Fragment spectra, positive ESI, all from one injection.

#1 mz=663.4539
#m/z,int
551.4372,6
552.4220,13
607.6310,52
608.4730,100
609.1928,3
The ion is C42H64O4P+. A better scan would help confirm this. Much of the strong signal is not assigned to this ion. It comes off at 1267 s.

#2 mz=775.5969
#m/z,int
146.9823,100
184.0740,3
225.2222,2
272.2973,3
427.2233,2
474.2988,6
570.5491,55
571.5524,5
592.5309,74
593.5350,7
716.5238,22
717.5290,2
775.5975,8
Tentative composition C42H84N2O8P+. Class: Glycerophospholipids. A better scan would help confirm this. (p = 0.80). It comes off at 1162 s.
Assigned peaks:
474.2988: C24H45NO6P+
592.5309: C37H70NO4+ (loss of C5H14NO4P)
716.5238: C39H75NO8P+ (loss of C3H9N)
775.5975: C42H84N2O8P+ (precursor)

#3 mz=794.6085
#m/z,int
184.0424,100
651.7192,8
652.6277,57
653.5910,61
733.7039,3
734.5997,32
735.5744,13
Tentative composition C46H85NO7P+. A better scan would help confirm this. (p = 0.69). It comes off at 1247 s.
Assigned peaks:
652.6277: C41H82NO4+ (loss of C5H3O3P)
653.5910: C44H77O3+ (loss of C2H8NO4P)
734.5997: C45H83O5P+•

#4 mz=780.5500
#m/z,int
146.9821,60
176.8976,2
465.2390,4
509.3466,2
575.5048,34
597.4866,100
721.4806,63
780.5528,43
Ion C42H80NNaO8P+, likely [M+Na]+ of C42H80NO8P; structure open. (p = 0.83). It comes off at 1135 s.
Assigned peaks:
146.9821: C2H5NaO4P+
721.4806: C39H71NaO8P+ (loss of C3H9N)
780.5528: C42H80NNaO8P+ (precursor)

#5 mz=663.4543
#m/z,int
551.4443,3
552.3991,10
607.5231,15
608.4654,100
The ion is C42H64O4P+. A better scan would help confirm this. Much of the strong signal is not assigned to this ion. It comes off at 1276 s.

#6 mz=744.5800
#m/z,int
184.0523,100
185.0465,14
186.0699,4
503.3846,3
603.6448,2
Tentative composition C42H81NO7P+. The selected precursor is its M+2 isotope peak. (p = 0.51). It comes off at 1205 s.

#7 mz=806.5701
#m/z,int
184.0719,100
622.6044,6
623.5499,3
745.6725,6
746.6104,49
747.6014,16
Tentative composition C46H81NO8P+. It comes off at 1075 s.

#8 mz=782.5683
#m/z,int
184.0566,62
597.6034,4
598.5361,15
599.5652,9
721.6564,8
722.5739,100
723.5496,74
Tentative composition C44H81NO8P+. A better scan would help confirm this. It comes off at 1137 s.

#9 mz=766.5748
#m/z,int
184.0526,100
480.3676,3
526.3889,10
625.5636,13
Tentative composition C44H81NO7P+. (p = 0.71). It comes off at 1186 s.
Assigned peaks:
526.3889: C26H57NO7P+

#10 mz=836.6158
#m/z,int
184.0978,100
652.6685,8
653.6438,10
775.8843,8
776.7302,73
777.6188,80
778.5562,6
Ion C48H87NO8P+, likely [M+H]+ of C48H86NO8P; structure open. A better scan would help confirm this. (p = 0.79). It comes off at 1279 s.
Assigned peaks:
184.0978: C9H14NO3+
777.6188: C47H86O6P+ (loss of CHNO2)

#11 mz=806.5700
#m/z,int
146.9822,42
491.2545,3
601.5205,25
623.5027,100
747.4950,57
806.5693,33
Likely the lipid PC 36:3 (C44H82NO8P, [M+Na]+). (p = 0.83). It comes off at 1171 s.
Assigned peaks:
146.9822: C2H5NaO4P+
747.4950: C41H73NaO8P+ (loss of C3H9N)
806.5693: C44H82NNaO8P+ (precursor)

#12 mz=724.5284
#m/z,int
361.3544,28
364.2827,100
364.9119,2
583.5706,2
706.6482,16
Tentative composition C41H75NO7P+. A better scan would help confirm this. It comes off at 1211 s.

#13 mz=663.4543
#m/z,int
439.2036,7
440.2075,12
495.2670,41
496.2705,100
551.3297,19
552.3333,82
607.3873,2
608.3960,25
Likely Tris(2,4-di-tert-butylphenyl)phosphate, CC(C)(C)c1ccc(OP(=O)(Oc2ccc(C(C)(C)C)cc2C(C)(C)C)Oc2ccc(C(C)(C)C)cc2C(C)(C)C)c(C(C)(C)C)c1 (C42H63O4P, [M+H]+). It comes off at 1276 s.

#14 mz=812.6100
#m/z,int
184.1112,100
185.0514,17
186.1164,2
Tentative composition C46H85NO8P+. The selected precursor is its M+2 isotope peak. It comes off at 1246 s.

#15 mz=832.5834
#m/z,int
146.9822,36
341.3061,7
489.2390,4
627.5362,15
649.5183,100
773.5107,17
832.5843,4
A weak lead: PC 38:4, C46H84NO8P, [M+Na]+. (p = 0.50). It comes off at 1239 s.
Assigned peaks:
146.9822: C2H5NaO4P+
341.3061: C21H41O3+
489.2390: C25H39NaO6P+
773.5107: C43H75NaO8P+ (loss of C3H9N)
832.5843: C46H84NNaO8P+ (precursor)

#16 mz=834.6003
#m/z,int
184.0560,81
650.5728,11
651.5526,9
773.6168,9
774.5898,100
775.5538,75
The ion is C48H85NO8P+. A better scan would help confirm this. It comes off at 1201 s.

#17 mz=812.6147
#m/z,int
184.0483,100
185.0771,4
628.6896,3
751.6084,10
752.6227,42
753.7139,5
Tentative composition C46H87NO8P+. A better scan would help confirm this. It comes off at 1256 s.

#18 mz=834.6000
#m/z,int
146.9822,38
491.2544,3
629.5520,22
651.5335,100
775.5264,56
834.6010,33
Tentative composition C46H86NNaO8P+. Class: Glycerophospholipids. (p = 0.59). It comes off at 1287 s.
Assigned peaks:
146.9822: C2H5NaO4P+
775.5264: C43H77NaO8P+ (loss of C3H9N)
834.6010: C46H86NNaO8P+ (precursor)

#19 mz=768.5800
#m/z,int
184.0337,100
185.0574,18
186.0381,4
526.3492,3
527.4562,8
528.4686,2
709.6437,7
Tentative composition C44H81NO7P+. The selected precursor is its M+2 isotope peak. It comes off at 1189 s.

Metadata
Acquired on: LTQ Velos ETD
Method: LC-MS/MS lipidomics positive mode
Run type: pooled QC
Study: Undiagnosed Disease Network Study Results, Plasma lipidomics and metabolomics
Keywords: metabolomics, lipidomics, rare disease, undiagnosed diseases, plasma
